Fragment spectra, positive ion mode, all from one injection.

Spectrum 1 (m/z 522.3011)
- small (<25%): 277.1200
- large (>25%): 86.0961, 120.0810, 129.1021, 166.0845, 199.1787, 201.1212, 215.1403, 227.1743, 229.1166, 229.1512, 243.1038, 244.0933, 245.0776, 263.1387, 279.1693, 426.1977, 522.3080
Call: By mass alone: 129.1021 C6H13N2O+, 120.0810 C8H10N+, 86.0961 C5H12N+. Often a marker: 120.0810 (phenylalanine immonium), 86.0961 (leucine or isoleucine immonium); isomers are possible. RT 3.6 min.

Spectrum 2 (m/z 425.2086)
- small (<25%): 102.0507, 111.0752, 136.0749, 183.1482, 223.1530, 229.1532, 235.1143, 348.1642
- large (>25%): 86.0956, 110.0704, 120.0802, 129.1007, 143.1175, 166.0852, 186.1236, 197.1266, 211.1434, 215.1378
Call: By mass alone: 143.1175 C7H15N2O+, 120.0802 C8H10N+, 110.0704 C5H8N3+, 86.0956 C5H12N+. Often a marker: 120.0802 (phenylalanine immonium), 110.0704 (histidine immonium), 86.0956 (leucine or isoleucine immonium); isomers are possible. RT 3.3 min.

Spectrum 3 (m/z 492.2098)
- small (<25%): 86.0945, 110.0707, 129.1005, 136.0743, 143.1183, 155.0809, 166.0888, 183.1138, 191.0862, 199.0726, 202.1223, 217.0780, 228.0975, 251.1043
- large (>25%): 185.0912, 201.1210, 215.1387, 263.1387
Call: No annotation. RT 3.3 min.

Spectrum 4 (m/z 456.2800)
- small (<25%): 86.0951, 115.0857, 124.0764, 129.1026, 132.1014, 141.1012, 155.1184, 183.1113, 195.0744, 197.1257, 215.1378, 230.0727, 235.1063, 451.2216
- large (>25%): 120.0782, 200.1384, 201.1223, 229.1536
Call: Ion formula probably C21H38N5O6+. This spectrum alone may not be enough to confirm it. RT 3.6 min.
Fragment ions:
  235.1063: C12H15N2O3+
  230.0727: C17H10O+•
  229.1536: C11H21N2O3+
  215.1378: C10H19N2O3+
  201.1223: C9H17N2O3+
  200.1384: C9H18N3O2+
  197.1257: C8H15N5O+•
  195.0744: C9H11N2O3+
  183.1113: C9H15N2O2+
  141.1012: C7H13N2O+
  132.1014: C6H14NO2+
  115.0857: C5H11N2O+
  86.0951: C5H12N+

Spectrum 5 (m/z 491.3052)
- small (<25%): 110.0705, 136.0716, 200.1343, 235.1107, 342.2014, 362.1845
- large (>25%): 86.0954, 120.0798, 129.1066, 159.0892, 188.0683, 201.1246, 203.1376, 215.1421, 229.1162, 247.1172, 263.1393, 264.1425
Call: By mass alone: 120.0798 C8H10N+, 86.0954 C5H12N+. Often a marker: 120.0798 (phenylalanine immonium), 86.0954 (leucine or isoleucine immonium); isomers are possible. RT 3.8 min.

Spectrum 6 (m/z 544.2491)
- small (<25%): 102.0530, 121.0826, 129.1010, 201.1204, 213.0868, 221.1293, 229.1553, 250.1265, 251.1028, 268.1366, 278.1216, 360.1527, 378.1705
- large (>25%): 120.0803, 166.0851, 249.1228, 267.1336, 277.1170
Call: Likely formula C27H34N4O8 ([M+H]+, ion C27H35N4O8+). What was isolated is the M+1 isotope of that ion. RT 3.6 min.

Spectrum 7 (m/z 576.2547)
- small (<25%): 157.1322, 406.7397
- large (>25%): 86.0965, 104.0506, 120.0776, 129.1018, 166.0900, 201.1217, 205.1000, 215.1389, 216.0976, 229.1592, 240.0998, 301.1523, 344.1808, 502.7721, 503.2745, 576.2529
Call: By mass alone: 129.1018 C6H13N2O+, 86.0965 C5H12N+. Often a marker: 86.0965 (leucine or isoleucine immonium); isomers are possible. RT 3.8 min.

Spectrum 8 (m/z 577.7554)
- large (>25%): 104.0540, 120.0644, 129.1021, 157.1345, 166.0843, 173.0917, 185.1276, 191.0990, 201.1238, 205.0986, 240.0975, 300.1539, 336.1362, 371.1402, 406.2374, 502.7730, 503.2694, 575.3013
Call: By mass alone: 129.1021 C6H13N2O+, 120.0644 C4H10NO3+. RT 3.8 min.

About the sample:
Organism or sample type: Homo sapiens
MS platform: maXis
Study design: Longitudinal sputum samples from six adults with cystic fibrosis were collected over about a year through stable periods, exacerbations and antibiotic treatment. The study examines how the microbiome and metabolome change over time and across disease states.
Material: sputum
Extract: ethyl acetate and methanol
Clinical group: cystic fibrosis
Method: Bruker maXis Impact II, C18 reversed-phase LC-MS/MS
Data set: Longitudinal CF Sputum Samples
MassIVE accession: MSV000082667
